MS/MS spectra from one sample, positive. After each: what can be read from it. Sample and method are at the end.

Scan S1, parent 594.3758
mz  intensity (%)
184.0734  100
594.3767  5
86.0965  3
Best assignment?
Tentatively the lipid PC 21:1;O (C29H56NO9P, [M+H]+).
Peak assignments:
594.3767 precursor
184.0734 C5H15NO4P+

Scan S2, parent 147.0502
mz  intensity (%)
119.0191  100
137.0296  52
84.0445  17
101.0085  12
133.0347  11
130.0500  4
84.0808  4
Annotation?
Precursor loses C2H4 to 119.0191, C2H6O to 101.0085. Formula: undetermined. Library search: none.

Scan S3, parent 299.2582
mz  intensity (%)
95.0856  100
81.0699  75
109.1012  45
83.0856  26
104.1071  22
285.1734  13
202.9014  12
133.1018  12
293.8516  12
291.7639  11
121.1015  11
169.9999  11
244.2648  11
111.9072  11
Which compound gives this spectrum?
C18H35O3+; most likely C18H34O3 as [M+H]+. No structure assigned.
Peak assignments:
133.1018 C10H13+
121.1015 C9H13+
109.1012 C8H13+
95.0856 C7H11+
83.0856 C6H11+
81.0699 C6H9+

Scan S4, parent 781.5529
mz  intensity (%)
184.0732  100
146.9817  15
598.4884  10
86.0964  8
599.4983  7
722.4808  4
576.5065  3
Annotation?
The ion is C42H80NNaO8P+. What was isolated is the M+1 isotope of that ion.

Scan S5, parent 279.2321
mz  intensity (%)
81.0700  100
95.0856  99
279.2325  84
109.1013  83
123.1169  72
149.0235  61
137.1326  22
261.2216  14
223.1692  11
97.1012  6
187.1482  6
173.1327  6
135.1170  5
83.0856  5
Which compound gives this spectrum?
Likely the lipid FA 18:3 (C18H30O2, [M+H]+).
Peak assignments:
279.2325 precursor
261.2216 C18H29O+
223.1692 C14H23O2+
137.1326 C10H17+
135.1170 C10H15+
123.1169 C9H15+
109.1013 C8H13+
97.1012 C7H13+
95.0856 C7H11+
83.0856 C6H11+
81.0700 C6H9+

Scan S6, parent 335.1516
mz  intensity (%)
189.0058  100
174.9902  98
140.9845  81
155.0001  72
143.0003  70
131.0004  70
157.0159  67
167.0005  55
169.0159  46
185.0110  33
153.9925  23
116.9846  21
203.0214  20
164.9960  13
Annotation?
Probably not a sample metabolite as such: nickel adduct ion, NiC18H29O2+.

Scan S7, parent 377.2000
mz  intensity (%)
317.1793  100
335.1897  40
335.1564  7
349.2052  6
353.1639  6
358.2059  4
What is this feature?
Precursor loses C2H2O to 335.1897, C2H4O2 to 317.1793. Candidate ion formulas, none certain: C19H29N4O2S+ (score 0.12, explains 73%). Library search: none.

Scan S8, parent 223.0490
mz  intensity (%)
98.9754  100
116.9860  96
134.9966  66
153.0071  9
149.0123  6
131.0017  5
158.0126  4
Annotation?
Probably not a sample metabolite as such: calcium adduct ion, CaC6H15O6+.
